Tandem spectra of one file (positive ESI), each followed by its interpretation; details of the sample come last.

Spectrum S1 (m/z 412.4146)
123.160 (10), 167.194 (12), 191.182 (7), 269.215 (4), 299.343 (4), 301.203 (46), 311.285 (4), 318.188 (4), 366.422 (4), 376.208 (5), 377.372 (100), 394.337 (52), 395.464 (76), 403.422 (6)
Best ion formula, uncertain: C26H54NO2+. Some main peaks are unassigned, so the spectrum may be mixed. Retention 46.7 min.

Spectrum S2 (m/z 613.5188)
91.054 (54, C7H7+), 93.070 (28, C7H9+), 95.085 (71, C7H11+), 97.101 (17, C7H13+), 105.070 (42, C8H9+), 109.101 (30, C8H13+), 117.070 (19, C9H9+), 119.086 (52, C9H11+), 121.101 (19, C9H13+), 123.117 (21, C9H15+), 131.085 (15, C10H11+), 133.101 (39, C10H13+), 203.179 (17, C15H23+), 327.290 (100, C20H39O3+)
Best ion formula, uncertain: C40H69O4+. Retention 46.1 min.

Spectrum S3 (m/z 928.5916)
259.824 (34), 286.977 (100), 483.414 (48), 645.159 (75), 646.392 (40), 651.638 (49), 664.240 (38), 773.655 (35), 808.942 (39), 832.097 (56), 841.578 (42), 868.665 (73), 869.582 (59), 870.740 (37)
Best ion formula, uncertain: C49H87NO13P+. Retention 48.1 min.

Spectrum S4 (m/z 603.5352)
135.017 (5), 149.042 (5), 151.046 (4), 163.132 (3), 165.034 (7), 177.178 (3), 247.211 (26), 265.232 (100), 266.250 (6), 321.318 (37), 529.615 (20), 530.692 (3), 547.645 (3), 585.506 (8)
Best ion formula, uncertain: C39H71O4+. Some main peaks are unassigned, so the spectrum may be mixed. Retention 48.0 min.

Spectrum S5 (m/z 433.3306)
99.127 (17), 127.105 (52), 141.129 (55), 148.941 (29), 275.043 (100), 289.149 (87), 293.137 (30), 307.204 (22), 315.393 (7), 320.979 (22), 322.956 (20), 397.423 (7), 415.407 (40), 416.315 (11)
Best ion formula, uncertain: C27H45O4+. This scan alone may not settle the call. Some main peaks are unassigned, so the spectrum may be mixed. Retention 47.1 min.

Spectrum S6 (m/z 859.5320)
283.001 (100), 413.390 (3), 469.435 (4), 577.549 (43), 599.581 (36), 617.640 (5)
Likely formula C43H81O13P ([M+Na]+, ion C43H81NaO13P+). This scan alone may not settle the call. Estimated probability 0.71. Retention 47.5 min.

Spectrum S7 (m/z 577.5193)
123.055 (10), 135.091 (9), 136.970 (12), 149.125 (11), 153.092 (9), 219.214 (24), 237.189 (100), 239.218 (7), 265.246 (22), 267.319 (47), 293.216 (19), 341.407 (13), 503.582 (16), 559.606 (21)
The ion is C37H69O4+. This scan alone may not settle the call. Some main peaks are unassigned, so the spectrum may be mixed. Retention 48.2 min.

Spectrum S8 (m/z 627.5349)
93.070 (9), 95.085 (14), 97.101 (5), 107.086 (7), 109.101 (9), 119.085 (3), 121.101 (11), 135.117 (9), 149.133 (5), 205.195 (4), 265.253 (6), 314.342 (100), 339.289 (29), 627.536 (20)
Best ion formula, uncertain: C41H71O4+. Some main peaks are unassigned, so the spectrum may be mixed. Retention 47.9 min.

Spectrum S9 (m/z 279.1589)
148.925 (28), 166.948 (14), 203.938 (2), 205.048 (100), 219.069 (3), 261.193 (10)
The ion is C16H23O4+. This scan alone may not settle the call. Some main peaks are unassigned, so the spectrum may be mixed. Retention 46.8 min.

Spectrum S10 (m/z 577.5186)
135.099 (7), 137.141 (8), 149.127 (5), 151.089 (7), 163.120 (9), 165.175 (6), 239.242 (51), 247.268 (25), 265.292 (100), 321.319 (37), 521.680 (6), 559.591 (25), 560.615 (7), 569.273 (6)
Best ion formula, uncertain: C37H69O4+. Some main peaks are unassigned, so the spectrum may be mixed. Retention 47.1 min.

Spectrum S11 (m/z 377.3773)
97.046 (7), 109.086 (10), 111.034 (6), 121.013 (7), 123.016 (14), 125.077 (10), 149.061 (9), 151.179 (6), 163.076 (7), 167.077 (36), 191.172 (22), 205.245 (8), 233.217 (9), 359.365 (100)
Best ion formula, uncertain: C26H49O+. This scan alone may not settle the call. Retention 46.9 min.

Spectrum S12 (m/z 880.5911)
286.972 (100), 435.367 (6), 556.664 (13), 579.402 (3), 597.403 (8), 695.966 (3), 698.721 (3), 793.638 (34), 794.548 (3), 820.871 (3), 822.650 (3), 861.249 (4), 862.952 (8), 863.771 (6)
Best ion formula, uncertain: C45H87NO13P+. Retention 48.2 min.

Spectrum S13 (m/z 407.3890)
95.085 (33, C7H11+), 97.101 (13, C7H13+), 109.101 (47, C8H13+), 111.117 (9, C8H15+), 113.060 (33, C6H9O2+), 123.081 (11, C8H11O+), 123.117 (36, C9H15+), 137.096 (12, C9H13O+), 137.133 (30, C10H17+), 151.148 (25, C11H19+), 165.164 (12, C12H21+), 293.245 (48), 294.248 (100), 295.250 (11)
Likely formula C27H50O2 ([M+H]+, ion C27H51O2+). Estimated probability 0.87. Retention 47.5 min.
Candidates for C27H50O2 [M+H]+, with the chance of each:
CCCCCCCCCCCCCCCCCCCCCCC1=CC(C)OC1=O (in silico): 0.07
other: 0.93

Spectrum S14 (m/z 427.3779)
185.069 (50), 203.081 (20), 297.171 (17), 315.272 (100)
Best ion formula, uncertain: C26H51O4+. This scan alone may not settle the call. Some main peaks are unassigned, so the spectrum may be mixed. Retention 47.2 min.

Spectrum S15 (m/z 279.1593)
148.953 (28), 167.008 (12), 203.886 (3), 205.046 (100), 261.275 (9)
The ion is C16H23O4+. This scan alone may not settle the call. Some main peaks are unassigned, so the spectrum may be mixed. Retention 47.9 min.

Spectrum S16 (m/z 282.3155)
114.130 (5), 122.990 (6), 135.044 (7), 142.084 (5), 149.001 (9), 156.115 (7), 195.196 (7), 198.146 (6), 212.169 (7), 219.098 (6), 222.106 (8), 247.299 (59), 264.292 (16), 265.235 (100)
Best ion formula, uncertain: C19H40N+. This scan alone may not settle the call. Some main peaks are unassigned, so the spectrum may be mixed. Retention 46.7 min.

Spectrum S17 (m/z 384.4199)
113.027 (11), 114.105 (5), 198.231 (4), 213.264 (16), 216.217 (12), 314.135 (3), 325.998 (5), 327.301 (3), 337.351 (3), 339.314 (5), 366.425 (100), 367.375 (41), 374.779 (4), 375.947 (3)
Best ion formula, uncertain: C25H54NO+. This scan alone may not settle the call. Some main peaks are unassigned, so the spectrum may be mixed. Retention 47.0 min.

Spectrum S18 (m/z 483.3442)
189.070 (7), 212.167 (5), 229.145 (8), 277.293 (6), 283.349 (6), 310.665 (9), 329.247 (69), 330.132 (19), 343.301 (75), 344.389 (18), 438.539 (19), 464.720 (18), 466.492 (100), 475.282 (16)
The ion is C29H48NaO4+. This scan alone may not settle the call. Retention 47.1 min.

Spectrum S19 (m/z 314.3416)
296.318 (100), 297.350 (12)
Best ion formula, uncertain: C20H44NO+. This scan alone may not settle the call. Some main peaks are unassigned, so the spectrum may be mixed. Retention 48.3 min.

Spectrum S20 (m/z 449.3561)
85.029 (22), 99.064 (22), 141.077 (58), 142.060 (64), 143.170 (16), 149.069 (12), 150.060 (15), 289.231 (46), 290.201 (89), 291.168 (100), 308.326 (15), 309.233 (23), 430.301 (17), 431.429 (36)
Fragments with one fitting formula: 141.077 C5H9N4O+, 85.029 C4H5O2+. No confident formula. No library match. Retention 47.6 min.

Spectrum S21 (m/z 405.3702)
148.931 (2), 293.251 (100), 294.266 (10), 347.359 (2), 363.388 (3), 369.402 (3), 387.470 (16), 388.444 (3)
Best ion formula, uncertain: C25H50NaO2+. Some main peaks are unassigned, so the spectrum may be mixed. Retention 47.5 min.

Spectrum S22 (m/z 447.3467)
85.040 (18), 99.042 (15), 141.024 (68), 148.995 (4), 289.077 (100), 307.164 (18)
Best ion formula, uncertain: C28H47O4+. Another ion of the same compound would help confirm this. Some main peaks are unassigned, so the spectrum may be mixed. Retention 46.2 min.

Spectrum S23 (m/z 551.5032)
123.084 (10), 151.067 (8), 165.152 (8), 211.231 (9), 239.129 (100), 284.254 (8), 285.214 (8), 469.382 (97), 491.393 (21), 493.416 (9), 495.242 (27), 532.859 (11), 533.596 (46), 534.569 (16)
Best ion formula, uncertain: C35H67O4+. Retention 46.9 min.

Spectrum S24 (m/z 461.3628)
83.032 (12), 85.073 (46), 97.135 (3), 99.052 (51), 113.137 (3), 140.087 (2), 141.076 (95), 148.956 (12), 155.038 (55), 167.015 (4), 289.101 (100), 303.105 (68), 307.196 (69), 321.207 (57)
Best ion formula, uncertain: C29H49O4+. Another ion of the same compound would help confirm this. Some main peaks are unassigned, so the spectrum may be mixed. Retention 47.6 min.

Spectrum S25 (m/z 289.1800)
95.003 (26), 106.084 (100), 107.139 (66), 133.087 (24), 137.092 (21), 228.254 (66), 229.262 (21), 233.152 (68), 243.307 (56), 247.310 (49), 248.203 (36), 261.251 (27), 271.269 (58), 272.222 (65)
The ion is C18H25O3+. This scan alone may not settle the call. Some main peaks are unassigned, so the spectrum may be mixed. Retention 46.7 min.

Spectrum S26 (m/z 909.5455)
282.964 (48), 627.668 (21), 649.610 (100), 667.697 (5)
Best ion formula, uncertain: C47H83NaO13P+. This scan alone may not settle the call. Retention 46.4 min.

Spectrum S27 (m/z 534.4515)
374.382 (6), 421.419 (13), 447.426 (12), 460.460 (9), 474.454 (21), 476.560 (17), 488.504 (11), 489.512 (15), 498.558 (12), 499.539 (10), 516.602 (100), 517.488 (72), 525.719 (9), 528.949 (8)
Best ion formula, uncertain: C33H60NO4+. This scan alone may not settle the call. Some main peaks are unassigned, so the spectrum may be mixed. Retention 46.9 min.

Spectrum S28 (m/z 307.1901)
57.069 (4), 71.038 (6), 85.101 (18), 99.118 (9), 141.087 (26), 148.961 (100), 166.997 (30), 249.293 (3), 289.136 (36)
The ion is C18H27O4+. This scan alone may not settle the call. Some main peaks are unassigned, so the spectrum may be mixed. Retention 46.4 min.

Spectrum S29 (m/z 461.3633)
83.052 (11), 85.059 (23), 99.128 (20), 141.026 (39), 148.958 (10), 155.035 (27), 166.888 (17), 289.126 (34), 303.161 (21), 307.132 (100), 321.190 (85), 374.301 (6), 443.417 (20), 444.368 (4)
The ion is C29H49O4+. This scan alone may not settle the call. Some main peaks are unassigned, so the spectrum may be mixed. Retention 46.5 min.

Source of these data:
Source: Homo sapiens
MS platform: LTQ Orbitrap Velos
Material: primary lung fibroblasts
Method: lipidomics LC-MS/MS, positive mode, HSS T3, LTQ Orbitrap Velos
Treatment: icMERS-CoV infection
Time: 12 h
Title: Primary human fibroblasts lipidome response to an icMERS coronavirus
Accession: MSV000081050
